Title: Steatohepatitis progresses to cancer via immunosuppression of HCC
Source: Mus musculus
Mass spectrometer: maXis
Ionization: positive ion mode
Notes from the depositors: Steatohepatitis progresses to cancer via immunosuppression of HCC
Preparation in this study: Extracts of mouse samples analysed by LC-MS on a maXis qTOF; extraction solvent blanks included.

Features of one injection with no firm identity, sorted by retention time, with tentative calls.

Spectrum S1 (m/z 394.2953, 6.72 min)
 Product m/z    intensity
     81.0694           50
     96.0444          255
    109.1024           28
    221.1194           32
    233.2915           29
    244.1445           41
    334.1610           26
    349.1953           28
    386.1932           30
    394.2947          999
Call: Tentative composition C23H40NO4+.
Peak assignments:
  m/z 394.2947 C23H40NO4+ (precursor)
  m/z 96.0444 C5H6NO+
  m/z 81.0694 C6H9+

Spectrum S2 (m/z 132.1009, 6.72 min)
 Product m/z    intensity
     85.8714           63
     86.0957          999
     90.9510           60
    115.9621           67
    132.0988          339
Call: C6H14NO2+; most likely C6H13NO2 as [M+H]+. No structure assigned. Likely class: Carboxylic acids and derivatives.
Peak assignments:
  m/z 86.0957 C5H12N+ (CH2O2 lost)
Possible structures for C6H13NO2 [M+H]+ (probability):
  Isoleucine, CCC(C)C(N)C(=O)O (11%)
  other (89%)

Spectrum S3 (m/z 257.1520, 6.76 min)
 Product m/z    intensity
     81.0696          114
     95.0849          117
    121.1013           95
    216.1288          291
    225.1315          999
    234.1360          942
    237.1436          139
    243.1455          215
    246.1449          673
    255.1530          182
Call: Low-mass fragments fit 121.1013 C9H13+, 95.0849 C7H11+, 81.0696 C6H9+. No confident formula. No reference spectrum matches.

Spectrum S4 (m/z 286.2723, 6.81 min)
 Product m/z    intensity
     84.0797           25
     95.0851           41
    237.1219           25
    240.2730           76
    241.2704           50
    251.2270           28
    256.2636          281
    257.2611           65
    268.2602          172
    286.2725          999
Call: Ion formula C17H36NO2+; adduct and structure open.

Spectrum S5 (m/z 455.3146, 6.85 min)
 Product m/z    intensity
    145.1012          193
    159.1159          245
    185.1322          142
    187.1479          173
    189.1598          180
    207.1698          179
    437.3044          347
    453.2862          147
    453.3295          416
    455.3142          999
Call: Tentative composition C29H43O4+.

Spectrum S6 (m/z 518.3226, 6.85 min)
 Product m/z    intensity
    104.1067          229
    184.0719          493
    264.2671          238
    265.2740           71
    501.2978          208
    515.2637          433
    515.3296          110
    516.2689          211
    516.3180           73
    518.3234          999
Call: Tentatively the lipid LPC 18:3 (C26H48NO7P, [M+H]+).

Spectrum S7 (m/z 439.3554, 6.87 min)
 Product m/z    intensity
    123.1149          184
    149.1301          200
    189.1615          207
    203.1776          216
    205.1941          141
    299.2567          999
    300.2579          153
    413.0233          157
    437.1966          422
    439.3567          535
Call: Ion formula C30H47O2+; adduct and structure open. A better scan would help confirm this. Much of the strong signal is not assigned to this ion.

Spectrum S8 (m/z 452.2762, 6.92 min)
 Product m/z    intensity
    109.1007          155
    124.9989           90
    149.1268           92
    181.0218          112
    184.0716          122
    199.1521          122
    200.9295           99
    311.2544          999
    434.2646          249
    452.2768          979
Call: Tentative composition C21H43NO7P+. Likely class: Glycerophospholipids.
Peak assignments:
  m/z 452.2768 C21H43NO7P+ (precursor)
  m/z 434.2646 C21H41NO6P+ (H2O lost)
  m/z 311.2544 C19H35O3+
  m/z 184.0716 C5H15NO4P+
  m/z 124.9989 C2H6O4P+
  m/z 109.1007 C8H13+

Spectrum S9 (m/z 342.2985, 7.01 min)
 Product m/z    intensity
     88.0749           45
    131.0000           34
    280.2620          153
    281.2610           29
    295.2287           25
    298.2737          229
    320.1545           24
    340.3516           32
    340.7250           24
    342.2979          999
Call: Tentative composition C20H40NO3+.
Peak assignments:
  m/z 342.2979 C20H40NO3+ (precursor)
  m/z 298.2737 C18H36NO2+ (C2H4O lost)
  m/z 280.2620 C18H34NO+ (C2H6O2 lost)
  m/z 88.0749 C4H10NO+

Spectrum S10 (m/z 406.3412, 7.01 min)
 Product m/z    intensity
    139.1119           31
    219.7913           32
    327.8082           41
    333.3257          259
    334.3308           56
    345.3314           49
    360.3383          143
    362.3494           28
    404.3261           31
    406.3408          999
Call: Ion formula C24H44N3O2+; adduct and structure open. A better scan would help confirm this.

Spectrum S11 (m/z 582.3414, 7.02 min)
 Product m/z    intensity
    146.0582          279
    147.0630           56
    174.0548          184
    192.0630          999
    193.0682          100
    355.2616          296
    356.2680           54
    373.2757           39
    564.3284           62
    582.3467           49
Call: Ion formula C34H48NO7+; adduct and structure open. A better scan would help confirm this.

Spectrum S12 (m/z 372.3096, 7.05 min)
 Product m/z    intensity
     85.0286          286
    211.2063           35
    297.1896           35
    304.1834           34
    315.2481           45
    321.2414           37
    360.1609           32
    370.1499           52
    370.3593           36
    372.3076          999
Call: Tentative composition C21H42NO4+.

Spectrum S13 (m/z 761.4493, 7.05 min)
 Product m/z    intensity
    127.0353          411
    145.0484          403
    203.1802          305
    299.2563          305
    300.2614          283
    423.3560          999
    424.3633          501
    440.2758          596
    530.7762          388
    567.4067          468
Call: Tentative composition C42H65O12+. A better scan would help confirm this.

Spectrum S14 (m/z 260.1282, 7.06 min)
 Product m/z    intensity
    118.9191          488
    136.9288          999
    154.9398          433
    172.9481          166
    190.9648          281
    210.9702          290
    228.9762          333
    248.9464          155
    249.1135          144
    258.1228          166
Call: Reads as inorganic or metal-containing ion.

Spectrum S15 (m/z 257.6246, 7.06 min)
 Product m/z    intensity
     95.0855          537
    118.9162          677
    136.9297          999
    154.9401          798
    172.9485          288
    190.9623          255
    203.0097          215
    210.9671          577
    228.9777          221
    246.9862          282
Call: Reads as inorganic or metal-containing ion.

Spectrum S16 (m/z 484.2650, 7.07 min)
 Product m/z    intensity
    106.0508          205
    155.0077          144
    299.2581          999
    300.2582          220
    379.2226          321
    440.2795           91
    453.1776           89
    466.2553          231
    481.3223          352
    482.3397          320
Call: Tentative composition C21H43NO9P+.

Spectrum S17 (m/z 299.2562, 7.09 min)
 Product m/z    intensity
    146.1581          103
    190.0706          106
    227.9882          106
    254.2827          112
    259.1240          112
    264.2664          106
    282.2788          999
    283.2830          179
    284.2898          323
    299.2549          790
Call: Tentative composition C18H35O3+. A better scan would help confirm this. Much of the strong signal is not assigned to this ion.

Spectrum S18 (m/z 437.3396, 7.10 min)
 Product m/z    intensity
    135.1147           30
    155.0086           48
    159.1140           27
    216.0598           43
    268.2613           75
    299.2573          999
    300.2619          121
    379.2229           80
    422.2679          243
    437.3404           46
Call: Tentative composition C30H45O2+. This ion alone may not settle the call. Much of the strong signal is not assigned to this ion.

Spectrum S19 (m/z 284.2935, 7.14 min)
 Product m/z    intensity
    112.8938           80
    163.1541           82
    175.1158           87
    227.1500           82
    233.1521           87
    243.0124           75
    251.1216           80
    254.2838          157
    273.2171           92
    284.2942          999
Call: Tentative composition C18H38NO+.

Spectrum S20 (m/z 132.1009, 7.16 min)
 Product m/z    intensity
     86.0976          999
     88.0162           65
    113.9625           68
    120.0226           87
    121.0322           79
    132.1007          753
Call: Ion formula C6H14NO2+; adduct and structure open. A better scan would help confirm this.

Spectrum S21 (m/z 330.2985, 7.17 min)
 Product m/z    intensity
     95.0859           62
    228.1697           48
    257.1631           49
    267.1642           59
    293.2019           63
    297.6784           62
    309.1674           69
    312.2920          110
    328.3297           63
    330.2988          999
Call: Tentative composition C19H40NO3+.

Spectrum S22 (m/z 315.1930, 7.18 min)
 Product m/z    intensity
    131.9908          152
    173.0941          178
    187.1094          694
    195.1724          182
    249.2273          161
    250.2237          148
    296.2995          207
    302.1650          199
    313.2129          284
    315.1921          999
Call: Tentative composition C20H27O3+. A better scan would help confirm this. Much of the strong signal is not assigned to this ion.

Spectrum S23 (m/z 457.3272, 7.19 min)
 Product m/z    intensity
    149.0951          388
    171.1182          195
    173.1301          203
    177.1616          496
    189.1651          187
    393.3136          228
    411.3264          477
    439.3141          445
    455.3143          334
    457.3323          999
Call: Neutral losses: H2O to 439.3141. No confident formula. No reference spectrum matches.

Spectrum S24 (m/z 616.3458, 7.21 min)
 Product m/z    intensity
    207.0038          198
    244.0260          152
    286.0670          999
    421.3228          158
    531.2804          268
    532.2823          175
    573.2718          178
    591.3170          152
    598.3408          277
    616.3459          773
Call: Tentative composition C27H55NO12P+. A better scan would help confirm this.

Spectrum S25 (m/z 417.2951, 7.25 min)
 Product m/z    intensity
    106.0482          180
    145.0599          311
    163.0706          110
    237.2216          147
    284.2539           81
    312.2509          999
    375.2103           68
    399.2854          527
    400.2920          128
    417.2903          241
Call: C21H41N2O6+; most likely C21H40N2O6 as [M+H]+. No structure assigned. A better scan would help confirm this.
Peak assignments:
  m/z 417.2903 C21H41N2O6+ (precursor)
  m/z 312.2509 C18H34NO3+
  m/z 163.0706 C5H11N2O4+
  m/z 145.0599 C5H9N2O3+
Possible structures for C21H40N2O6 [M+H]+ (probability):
  CCCCCCCCCCCCCC(O)CC(=O)NCC(=O)NC(CO)C(=O)O (in silico) (11%)
  CC(C)CCCCCCCCCCC(O)CC(=O)NCC(=O)NC(CO)C(=O)O (in silico) (4%)
  other (85%)

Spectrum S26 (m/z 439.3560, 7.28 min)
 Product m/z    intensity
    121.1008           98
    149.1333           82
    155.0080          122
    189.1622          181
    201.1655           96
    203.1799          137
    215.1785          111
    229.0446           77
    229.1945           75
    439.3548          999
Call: Ion formula C30H47O2+; adduct and structure open.

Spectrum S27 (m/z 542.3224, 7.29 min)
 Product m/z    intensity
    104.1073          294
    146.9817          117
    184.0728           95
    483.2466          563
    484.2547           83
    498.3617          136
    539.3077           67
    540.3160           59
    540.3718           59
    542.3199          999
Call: Probably LPC 18:2, C26H50NO7P, as [M+Na]+. This ion alone may not settle the call.
Peak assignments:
  m/z 542.3199 C26H50NNaO7P+ (precursor)
  m/z 483.2466 C23H41NaO7P+ (C3H9N lost)
  m/z 146.9817 C2H5NaO4P+
  m/z 104.1073 C5H14NO+

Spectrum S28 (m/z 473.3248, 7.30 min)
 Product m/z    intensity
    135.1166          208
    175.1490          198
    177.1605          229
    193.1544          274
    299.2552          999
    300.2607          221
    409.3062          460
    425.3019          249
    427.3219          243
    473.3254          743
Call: Ion formula C29H45O5+; adduct and structure open.

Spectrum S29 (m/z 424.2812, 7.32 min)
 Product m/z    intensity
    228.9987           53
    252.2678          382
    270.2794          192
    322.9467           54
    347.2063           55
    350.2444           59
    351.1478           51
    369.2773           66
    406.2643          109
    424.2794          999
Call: Tentative composition C20H43NO6P+.

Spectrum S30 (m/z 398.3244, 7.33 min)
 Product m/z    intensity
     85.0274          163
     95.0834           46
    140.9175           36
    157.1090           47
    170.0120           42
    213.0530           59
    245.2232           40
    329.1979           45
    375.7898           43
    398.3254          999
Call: Tentative composition C23H44NO4+.

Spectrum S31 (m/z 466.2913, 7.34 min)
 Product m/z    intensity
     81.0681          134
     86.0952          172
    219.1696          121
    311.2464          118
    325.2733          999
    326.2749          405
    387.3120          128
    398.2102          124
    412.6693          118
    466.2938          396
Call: Tentative composition C22H45NO7P+.

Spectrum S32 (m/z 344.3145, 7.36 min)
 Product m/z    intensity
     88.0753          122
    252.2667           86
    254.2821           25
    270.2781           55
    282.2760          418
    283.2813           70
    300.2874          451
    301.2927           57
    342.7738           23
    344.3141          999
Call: C20H42NO3+; most likely C20H41NO3 as [M+H]+. No structure assigned.
Peak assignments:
  m/z 344.3141 C20H42NO3+ (precursor)
  m/z 300.2874 C18H38NO2+ (C2H4O lost)
  m/z 282.2760 C18H36NO+ (C2H6O2 lost)
  m/z 270.2781 C17H36NO+ (C3H6O2 lost)
  m/z 254.2821 C17H36N+ (C3H6O3 lost)
  m/z 252.2667 C17H34N+ (C3H8O3 lost)
  m/z 88.0753 C4H10NO+
Possible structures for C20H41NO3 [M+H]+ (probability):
  4-(hydroxymethyl)-2-methyl-6-tetradecyl-1,3-oxazinan-5-ol, CCCCCCCCCCCCCCC1OC(C)NC(CO)C1O (10%)
  other (90%)

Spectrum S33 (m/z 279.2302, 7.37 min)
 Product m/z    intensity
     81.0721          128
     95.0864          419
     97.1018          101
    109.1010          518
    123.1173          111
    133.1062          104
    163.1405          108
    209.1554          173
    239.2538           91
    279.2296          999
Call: Tentative composition C18H31O2+.

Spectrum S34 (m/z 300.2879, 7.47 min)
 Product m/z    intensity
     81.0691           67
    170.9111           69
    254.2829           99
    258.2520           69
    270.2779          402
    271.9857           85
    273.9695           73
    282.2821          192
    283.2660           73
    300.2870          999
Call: Tentative composition C18H38NO2+.
